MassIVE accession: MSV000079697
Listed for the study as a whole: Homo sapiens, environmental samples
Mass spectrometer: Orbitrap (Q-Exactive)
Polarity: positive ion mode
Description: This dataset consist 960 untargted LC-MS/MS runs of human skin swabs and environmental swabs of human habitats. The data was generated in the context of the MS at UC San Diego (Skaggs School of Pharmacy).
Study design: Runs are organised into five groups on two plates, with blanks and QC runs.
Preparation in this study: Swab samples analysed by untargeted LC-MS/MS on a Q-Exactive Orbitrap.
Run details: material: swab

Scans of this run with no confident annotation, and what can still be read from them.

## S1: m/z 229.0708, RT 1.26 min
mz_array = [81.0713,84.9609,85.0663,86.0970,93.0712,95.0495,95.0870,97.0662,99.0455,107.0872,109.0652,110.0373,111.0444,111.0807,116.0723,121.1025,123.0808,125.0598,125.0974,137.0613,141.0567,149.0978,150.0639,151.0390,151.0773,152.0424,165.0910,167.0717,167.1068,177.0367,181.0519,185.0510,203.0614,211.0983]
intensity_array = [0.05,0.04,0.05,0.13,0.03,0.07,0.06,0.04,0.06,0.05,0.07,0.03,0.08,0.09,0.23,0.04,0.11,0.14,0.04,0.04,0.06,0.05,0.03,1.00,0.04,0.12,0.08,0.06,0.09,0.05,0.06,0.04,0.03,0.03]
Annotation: Low-mass fragments fit 125.0598 C7H9O2+, 111.0807 C7H11O+, 111.0444 C6H7O2+, 109.0652 C7H9O+, 95.0495 C6H7O+.

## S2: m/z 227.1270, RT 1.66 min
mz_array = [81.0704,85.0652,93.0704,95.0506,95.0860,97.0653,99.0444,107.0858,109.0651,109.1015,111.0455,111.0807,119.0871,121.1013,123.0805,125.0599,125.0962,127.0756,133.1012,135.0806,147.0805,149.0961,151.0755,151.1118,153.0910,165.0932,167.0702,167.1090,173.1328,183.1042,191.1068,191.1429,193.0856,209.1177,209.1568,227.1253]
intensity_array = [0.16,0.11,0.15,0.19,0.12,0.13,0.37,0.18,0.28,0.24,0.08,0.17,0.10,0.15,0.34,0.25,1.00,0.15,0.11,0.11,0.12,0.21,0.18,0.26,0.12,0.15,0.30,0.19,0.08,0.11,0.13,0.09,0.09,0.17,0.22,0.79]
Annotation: Formula candidates: C12H19O4+ (score 0.87, explains 82%). Top candidate: [M+H]+ of C12H18O4. Under C12H19O4+: main product ions: 209.1177 C12H17O3+, 193.0856 C11H13O3+, 191.1068 C12H15O2+, 167.0702 C9H11O3+, 153.0910 C9H13O2+, 151.1118 C10H15O+, 151.0755 C9H11O2+, 149.0961 C10H13O+, 147.0805 C10H11O+, 133.1012 C10H13+, 127.0756 C7H11O2+, 125.0599 C7H9O2+, 121.1013 C9H13+, 111.0807 C7H11O+, 109.1015 C8H13+, 109.0651 C7H9O+, 107.0858 C8H11+, 99.0444 C5H7O2+, 97.0653 C6H9O+, 95.0860 C7H11+, 93.0704 C7H9+, 85.0652 C5H9O+, 81.0704 C6H9+. Precursor loses H2O to 209.1177, 2 H2O to 191.1068, C5H8O4 to 95.0860, C6H10O4 to 81.0704.

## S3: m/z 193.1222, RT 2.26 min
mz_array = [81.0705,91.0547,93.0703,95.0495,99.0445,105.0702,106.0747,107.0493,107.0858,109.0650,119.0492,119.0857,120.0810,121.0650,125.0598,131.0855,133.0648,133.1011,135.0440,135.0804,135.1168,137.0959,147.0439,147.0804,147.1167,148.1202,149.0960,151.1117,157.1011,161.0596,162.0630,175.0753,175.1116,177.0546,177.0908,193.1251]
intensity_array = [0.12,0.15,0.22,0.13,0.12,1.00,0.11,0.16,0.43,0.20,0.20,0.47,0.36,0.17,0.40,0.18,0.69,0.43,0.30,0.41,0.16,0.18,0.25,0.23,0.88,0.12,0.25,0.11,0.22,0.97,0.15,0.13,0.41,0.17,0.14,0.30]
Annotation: Precursor loses H2O to 175.1116, CH2O2 to 147.1167, C2H4O2 to 133.1011, C5H8 to 125.0598. Low-mass fragments fit 151.1117 C10H15O+, 149.0960 C10H13O+, 147.1167 C11H15+, 137.0959 C9H13O+, 135.1168 C10H15+, 133.1011 C10H13+, 131.0855 C10H11+, 125.0598 C7H9O2+, 121.0650 C8H9O+, 120.0810 C8H10N+, 119.0857 C9H11+, 109.0650 C7H9O+, 107.0858 C8H11+, 107.0493 C7H7O+, 105.0702 C8H9+, 99.0445 C5H7O2+, 95.0495 C6H7O+, 93.0703 C7H9+, 91.0547 C7H7+, 81.0705 C6H9+.

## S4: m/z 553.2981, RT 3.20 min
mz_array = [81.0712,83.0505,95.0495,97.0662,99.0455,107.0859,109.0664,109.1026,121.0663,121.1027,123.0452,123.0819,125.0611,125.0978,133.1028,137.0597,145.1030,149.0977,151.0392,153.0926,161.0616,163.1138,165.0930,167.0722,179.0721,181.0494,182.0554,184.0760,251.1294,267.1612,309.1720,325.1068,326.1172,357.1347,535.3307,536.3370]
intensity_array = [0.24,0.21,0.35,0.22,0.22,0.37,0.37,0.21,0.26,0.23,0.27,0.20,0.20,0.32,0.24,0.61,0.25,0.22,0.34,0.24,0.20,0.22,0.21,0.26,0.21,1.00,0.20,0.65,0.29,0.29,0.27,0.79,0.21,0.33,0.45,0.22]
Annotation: Low-mass fragments fit 107.0859 C8H11+, 95.0495 C6H7O+.

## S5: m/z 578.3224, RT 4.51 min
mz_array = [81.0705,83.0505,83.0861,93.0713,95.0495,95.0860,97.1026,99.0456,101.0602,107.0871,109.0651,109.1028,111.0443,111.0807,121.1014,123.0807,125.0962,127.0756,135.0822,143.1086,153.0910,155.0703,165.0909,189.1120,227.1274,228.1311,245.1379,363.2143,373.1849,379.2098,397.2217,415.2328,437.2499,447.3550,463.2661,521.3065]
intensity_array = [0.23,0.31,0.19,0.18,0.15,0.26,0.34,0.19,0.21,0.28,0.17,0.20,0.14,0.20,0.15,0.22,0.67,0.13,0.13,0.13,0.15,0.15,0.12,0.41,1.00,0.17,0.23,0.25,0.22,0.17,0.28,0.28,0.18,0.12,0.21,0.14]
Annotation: Low-mass fragments fit 155.0703 C8H11O3+, 127.0756 C7H11O2+, 121.1014 C9H13+, 111.0807 C7H11O+, 111.0443 C6H7O2+, 109.0651 C7H9O+, 101.0602 C5H9O2+, 95.0860 C7H11+, 95.0495 C6H7O+, 83.0861 C6H11+, 81.0705 C6H9+.

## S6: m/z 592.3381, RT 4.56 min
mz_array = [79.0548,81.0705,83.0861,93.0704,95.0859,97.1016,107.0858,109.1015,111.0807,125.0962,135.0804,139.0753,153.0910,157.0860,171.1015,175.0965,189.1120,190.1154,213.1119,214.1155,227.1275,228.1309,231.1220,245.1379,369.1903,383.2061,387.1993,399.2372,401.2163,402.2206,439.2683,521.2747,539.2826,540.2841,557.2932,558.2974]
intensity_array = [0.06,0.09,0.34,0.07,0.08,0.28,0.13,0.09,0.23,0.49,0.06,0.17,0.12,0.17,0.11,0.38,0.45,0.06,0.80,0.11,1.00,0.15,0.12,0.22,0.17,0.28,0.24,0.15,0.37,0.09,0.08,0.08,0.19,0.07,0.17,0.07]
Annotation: Low-mass fragments fit 171.1015 C9H15O3+, 157.0860 C8H13O3+, 111.0807 C7H11O+, 109.1015 C8H13+, 107.0858 C8H11+, 97.1016 C7H13+, 95.0859 C7H11+, 93.0704 C7H9+, 83.0861 C6H11+, 81.0705 C6H9+, 79.0548 C6H7+.

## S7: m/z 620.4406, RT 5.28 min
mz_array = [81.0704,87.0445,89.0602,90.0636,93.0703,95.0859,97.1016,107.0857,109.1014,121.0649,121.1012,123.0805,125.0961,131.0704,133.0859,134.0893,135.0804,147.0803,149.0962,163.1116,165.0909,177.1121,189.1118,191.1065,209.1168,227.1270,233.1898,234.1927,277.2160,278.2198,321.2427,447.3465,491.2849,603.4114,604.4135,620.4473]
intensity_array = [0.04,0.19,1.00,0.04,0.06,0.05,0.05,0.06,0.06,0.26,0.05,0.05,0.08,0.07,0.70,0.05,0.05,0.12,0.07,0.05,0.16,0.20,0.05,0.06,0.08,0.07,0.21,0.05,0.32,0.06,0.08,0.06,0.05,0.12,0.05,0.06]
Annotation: Low-mass fragments fit 163.1116 C11H15O+, 149.0962 C10H13O+, 133.0859 C6H13O3+, 131.0704 C6H11O3+, 121.0649 C8H9O+, 109.1014 C8H13+, 107.0857 C8H11+, 95.0859 C7H11+, 93.0703 C7H9+, 89.0602 C4H9O2+, 87.0445 C4H7O2+.

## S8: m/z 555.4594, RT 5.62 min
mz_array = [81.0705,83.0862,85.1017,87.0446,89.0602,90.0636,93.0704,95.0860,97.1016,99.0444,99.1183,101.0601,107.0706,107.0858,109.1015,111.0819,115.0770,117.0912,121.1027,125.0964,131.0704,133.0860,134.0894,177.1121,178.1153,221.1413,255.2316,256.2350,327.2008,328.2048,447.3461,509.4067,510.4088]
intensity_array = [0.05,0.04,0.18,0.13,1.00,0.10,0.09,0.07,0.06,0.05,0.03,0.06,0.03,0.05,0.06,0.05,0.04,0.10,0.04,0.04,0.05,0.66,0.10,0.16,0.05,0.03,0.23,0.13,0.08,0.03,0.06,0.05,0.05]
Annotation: Low-mass fragments fit 133.0860 C6H13O3+, 117.0912 C6H13O2+, 109.1015 C8H13+, 101.0601 C5H9O2+, 99.0444 C5H7O2+, 97.1016 C7H13+, 95.0860 C7H11+, 93.0704 C7H9+, 89.0602 C4H9O2+, 87.0446 C4H7O2+, 85.1017 C6H13+, 81.0705 C6H9+.

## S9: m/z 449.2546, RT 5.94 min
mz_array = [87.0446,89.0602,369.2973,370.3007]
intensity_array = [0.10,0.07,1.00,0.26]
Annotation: [M+Na]+ of C20H42O7S; probably 2-[2-(2-tetradecoxyethoxy)ethoxy]ethyl hydrogen sulfate, CCCCCCCCCCCCCCOCCOCCOCCOS(=O)(=O)O or a near isomer.
Fragment ions: 87.0446: C4H7O2+; 89.0602: C4H9O2+; 369.2973: C20H42NaO4+
Possible structures for C20H42O7S [M+Na]+ (probability): 2-[2-(2-tetradecoxyethoxy)ethoxy]ethyl hydrogen sulfate, CCCCCCCCCCCCCCOCCOCCOCCOS(=O)(=O)O (78%); other (22%)

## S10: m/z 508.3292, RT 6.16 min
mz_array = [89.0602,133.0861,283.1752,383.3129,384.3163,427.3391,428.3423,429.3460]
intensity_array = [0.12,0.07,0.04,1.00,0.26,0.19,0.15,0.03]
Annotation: Low-mass fragments fit 133.0861 C6H13O3+, 89.0602 C4H9O2+.

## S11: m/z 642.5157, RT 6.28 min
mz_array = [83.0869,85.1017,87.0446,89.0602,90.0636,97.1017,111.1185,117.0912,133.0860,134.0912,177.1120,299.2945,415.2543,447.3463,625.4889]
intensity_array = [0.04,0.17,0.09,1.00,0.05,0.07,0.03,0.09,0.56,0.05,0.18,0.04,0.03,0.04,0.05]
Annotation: [M+NH4]+ of C33H68O10; a weak lead is CCCCCCCCCCCCCCCOCCOCCOCCOCCOCCOCCOCCOCCOCCO or something close to it.
Fragment ions: 85.1017: C6H13+; 87.0446: C4H7O2+; 89.0602: C4H9O2+; 97.1017: C7H13+; 117.0912: C6H13O2+; 133.0860: C6H13O3+; 177.1120: C8H17O4+; 299.2945: C19H39O2+; 625.4889: C33H69O10+
Possible structures for C33H68O10 [M+NH4]+ (probability): CCCCCCCCCCCCCCCOCCOCCOCCOCCOCCOCCOCCOCCOCCO (52%); other (48%)

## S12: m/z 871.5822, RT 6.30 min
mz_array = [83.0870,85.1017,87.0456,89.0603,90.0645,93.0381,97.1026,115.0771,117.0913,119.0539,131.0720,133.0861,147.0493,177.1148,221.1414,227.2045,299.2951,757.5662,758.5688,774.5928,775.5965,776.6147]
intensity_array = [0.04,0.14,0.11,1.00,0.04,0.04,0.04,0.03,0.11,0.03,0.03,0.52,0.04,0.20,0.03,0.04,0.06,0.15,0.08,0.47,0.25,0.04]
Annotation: Low-mass fragments fit 133.0861 C6H13O3+, 117.0913 C6H13O2+, 89.0603 C4H9O2+, 85.1017 C6H13+.

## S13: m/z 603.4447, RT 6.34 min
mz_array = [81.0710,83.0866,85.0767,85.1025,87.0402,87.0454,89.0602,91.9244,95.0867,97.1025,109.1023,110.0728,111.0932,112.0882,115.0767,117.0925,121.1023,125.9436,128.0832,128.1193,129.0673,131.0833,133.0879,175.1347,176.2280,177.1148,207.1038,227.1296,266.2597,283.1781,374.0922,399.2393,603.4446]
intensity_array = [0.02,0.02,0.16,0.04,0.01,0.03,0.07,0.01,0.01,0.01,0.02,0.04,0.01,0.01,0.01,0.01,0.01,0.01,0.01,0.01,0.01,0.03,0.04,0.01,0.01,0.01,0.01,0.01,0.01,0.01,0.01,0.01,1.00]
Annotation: Tentative composition C31H64NaO9+. Another ion of the same compound would help confirm this.

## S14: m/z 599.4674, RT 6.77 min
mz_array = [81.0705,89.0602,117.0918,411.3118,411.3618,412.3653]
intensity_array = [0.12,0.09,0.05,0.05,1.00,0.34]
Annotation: Low-mass fragments fit 89.0602 C4H9O2+, 81.0705 C6H9+.

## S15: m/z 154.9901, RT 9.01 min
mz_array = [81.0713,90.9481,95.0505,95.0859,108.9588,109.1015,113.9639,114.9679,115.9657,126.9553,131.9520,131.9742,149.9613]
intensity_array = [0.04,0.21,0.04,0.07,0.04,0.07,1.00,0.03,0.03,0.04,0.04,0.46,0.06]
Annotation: Likely iron adduct ion: FeC4H7N2O+.
